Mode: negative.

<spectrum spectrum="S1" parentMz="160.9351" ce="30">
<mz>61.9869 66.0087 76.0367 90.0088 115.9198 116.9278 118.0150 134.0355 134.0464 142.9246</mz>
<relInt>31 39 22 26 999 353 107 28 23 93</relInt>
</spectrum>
Reads as inorganic or metal-containing ion. Confidence 0.80. Retention 605 s.

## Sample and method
Organism: Homo sapiens
Acquired on: Thermo Q Exactive Orbitrap
Treatment: normoxia (control)
Method: negative mode, reversed phase
Material: cultured cells
Strain: T24 bladder cancer cell line
Time: 24 h
This injection: sample source: T24 cells
Title: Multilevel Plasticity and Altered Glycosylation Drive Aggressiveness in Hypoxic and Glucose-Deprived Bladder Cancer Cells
